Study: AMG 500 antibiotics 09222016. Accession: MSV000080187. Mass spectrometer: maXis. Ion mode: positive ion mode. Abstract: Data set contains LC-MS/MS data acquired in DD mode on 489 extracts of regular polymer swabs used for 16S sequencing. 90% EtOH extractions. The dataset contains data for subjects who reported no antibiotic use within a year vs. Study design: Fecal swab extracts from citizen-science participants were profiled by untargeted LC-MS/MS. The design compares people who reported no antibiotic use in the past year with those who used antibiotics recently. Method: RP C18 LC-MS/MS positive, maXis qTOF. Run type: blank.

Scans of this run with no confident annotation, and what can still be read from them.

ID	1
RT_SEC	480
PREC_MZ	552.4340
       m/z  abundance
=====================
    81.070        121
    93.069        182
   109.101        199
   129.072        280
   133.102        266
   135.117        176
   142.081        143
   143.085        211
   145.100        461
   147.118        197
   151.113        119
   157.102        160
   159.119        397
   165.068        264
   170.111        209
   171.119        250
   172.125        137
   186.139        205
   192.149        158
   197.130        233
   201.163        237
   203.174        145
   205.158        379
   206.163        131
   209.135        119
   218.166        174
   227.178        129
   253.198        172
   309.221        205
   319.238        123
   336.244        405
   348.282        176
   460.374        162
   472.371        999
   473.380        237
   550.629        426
Unassigned.

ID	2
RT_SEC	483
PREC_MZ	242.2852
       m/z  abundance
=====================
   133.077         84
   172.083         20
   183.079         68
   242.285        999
Best ion formula, uncertain: C16H36N+.

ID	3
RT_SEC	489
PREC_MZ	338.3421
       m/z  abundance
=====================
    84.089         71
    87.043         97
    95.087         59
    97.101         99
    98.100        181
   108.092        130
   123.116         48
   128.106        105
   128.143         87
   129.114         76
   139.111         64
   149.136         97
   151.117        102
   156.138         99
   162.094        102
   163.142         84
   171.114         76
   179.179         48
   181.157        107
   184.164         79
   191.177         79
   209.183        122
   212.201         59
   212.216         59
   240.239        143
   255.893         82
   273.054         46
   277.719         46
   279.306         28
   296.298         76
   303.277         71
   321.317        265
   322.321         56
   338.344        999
Best ion formula, uncertain: C22H44NO+.

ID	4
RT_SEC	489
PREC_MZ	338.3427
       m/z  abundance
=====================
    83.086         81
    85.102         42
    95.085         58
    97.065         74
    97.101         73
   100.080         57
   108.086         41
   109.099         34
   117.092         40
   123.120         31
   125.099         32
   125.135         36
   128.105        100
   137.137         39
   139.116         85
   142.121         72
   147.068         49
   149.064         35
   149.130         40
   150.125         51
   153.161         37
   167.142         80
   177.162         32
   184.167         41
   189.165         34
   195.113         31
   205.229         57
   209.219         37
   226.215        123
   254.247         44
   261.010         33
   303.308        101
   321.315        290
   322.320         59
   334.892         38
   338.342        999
Likely the lipid FA 22:1 amide (C22H43NO, [M+H]+).

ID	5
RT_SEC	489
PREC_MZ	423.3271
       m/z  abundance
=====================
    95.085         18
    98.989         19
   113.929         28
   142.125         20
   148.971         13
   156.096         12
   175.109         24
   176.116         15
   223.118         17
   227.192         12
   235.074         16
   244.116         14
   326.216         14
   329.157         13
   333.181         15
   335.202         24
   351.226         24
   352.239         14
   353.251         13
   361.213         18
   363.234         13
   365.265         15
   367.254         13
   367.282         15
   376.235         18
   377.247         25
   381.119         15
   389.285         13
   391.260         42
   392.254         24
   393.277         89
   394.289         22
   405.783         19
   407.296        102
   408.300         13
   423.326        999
Best ion formula, uncertain: C29H43O2+. This scan alone may not settle the call.

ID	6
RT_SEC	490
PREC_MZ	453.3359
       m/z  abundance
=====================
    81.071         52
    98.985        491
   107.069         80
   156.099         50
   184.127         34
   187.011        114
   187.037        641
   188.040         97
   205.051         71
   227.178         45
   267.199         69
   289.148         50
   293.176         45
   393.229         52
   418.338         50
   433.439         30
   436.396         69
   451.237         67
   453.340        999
Unassigned.

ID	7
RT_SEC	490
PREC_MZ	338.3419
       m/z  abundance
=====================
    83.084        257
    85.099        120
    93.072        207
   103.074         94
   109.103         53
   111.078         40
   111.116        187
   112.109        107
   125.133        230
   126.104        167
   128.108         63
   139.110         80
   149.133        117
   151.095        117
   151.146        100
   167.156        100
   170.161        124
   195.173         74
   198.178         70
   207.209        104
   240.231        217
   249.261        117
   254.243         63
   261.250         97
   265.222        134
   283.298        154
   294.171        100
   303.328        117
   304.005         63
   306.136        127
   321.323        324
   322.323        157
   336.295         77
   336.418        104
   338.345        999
Unknown.

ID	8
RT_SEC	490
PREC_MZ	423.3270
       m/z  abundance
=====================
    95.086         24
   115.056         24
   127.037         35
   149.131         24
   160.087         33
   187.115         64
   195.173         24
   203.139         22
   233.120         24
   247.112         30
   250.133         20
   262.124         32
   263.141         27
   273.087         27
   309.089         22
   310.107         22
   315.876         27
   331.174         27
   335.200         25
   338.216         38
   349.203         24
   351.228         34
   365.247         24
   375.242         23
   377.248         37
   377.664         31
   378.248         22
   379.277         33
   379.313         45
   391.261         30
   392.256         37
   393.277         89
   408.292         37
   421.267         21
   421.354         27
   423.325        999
Best ion formula, uncertain: C29H43O2+. This scan alone may not settle the call.

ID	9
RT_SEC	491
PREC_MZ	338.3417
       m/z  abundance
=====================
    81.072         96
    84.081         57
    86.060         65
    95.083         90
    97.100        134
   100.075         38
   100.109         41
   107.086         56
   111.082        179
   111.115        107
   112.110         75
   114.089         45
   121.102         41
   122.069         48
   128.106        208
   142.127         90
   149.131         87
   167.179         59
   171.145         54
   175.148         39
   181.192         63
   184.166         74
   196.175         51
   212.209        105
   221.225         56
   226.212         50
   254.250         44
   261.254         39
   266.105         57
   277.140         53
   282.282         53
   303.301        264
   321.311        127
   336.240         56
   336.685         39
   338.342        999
Composition C22H44NO+; not identified further.

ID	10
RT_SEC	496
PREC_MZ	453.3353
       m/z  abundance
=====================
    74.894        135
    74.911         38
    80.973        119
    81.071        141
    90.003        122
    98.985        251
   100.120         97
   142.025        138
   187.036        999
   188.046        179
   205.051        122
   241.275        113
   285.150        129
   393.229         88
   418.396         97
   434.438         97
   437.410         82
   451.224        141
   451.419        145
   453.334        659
Best ion formula, uncertain: C30H45O3+. This scan alone may not settle the call. Some main peaks are unassigned, so the spectrum may be mixed.

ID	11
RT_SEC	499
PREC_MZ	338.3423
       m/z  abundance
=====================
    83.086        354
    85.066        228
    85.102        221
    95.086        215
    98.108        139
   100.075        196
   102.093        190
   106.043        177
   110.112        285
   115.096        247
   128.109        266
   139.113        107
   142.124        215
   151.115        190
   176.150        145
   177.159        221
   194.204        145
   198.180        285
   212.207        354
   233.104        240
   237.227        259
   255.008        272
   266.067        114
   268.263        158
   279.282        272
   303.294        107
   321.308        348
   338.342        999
Best ion formula, uncertain: C22H44NO+. Some main peaks are unassigned, so the spectrum may be mixed.

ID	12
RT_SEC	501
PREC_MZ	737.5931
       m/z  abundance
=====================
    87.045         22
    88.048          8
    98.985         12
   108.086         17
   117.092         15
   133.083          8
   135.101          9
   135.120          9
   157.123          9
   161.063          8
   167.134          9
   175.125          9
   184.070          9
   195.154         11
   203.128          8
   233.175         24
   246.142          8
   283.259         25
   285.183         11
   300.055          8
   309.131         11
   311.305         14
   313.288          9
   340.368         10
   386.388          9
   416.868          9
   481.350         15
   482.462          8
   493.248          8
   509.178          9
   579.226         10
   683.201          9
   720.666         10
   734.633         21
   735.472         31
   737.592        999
No annotation.

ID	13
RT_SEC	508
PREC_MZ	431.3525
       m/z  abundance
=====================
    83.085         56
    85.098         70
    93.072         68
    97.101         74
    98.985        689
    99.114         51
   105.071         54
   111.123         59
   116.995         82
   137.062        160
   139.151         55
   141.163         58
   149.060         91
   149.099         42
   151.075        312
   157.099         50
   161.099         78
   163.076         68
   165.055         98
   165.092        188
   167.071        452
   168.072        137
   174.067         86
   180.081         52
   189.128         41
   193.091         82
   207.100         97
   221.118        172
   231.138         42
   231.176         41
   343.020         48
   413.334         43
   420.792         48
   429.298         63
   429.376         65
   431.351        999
Best ion formula, uncertain: C28H47O3+.

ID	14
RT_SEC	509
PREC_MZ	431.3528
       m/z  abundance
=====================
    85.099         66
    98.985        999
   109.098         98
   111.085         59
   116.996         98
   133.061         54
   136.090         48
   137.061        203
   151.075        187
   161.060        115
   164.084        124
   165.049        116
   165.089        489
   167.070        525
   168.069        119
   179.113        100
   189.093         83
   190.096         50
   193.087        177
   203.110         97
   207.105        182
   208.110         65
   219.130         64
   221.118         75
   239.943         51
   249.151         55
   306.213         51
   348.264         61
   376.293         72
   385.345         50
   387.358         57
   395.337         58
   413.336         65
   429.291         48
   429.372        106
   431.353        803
Best ion formula, uncertain: C28H47O3+.

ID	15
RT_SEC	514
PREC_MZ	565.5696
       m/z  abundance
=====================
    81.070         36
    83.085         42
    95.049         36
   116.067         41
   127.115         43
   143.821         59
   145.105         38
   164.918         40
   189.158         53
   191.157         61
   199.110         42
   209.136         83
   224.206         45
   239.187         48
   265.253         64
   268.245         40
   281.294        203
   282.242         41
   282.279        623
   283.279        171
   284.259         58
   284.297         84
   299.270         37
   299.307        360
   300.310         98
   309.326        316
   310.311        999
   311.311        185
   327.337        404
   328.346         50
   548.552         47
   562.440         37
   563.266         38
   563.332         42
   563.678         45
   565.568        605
[M+H]+ of C36H72N2O2; probably N-[2-(hexadecanoylamino)ethyl]octadecanamide, CCCCCCCCCCCCCCCCCC(=O)NCCNC(=O)CCCCCCCCCCCCCCC or a near isomer. Confidence 0.70.
Chance of each structure for C36H72N2O2 [M+H]+: N-[2-(hexadecanoylamino)ethyl]octadecanamide, CCCCCCCCCCCCCCCCCC(=O)NCCNC(=O)CCCCCCCCCCCCCCC: 70%; none of these: 30%
Annotated peaks: 83.085: C6H11+; 265.253: C18H33O+; 281.294: C18H37N2+; 282.242: C17H32NO2+; 282.279: C18H36NO+; 284.259: C17H34NO2+; 299.307: C18H39N2O+; 309.326: C20H41N2+; 310.311: C20H40NO+; 327.337: C20H43N2O+; 565.568: C36H73N2O2+ (precursor)

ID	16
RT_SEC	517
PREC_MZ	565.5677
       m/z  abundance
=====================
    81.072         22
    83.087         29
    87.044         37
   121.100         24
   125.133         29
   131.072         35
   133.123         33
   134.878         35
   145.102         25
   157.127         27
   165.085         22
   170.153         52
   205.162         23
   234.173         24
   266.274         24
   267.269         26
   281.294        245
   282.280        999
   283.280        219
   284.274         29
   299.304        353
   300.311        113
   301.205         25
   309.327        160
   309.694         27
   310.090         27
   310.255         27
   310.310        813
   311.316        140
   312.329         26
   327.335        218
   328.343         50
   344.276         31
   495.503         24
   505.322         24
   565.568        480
[M+H]+ of C36H72N2O2; probably N-[2-(hexadecanoylamino)ethyl]octadecanamide, CCCCCCCCCCCCCCCCCC(=O)NCCNC(=O)CCCCCCCCCCCCCCC or a near isomer. Confidence 0.71.
Chance of each structure for C36H72N2O2 [M+H]+: N-[2-(hexadecanoylamino)ethyl]octadecanamide, CCCCCCCCCCCCCCCCCC(=O)NCCNC(=O)CCCCCCCCCCCCCCC: 71%; none of these: 29%
Annotated peaks: 170.153: C10H20NO+; 281.294: C18H37N2+; 282.280: C18H36NO+; 299.304: C18H39N2O+; 309.327: C20H41N2+; 310.310: C20H40NO+; 327.335: C20H43N2O+; 565.568: C36H73N2O2+ (precursor)
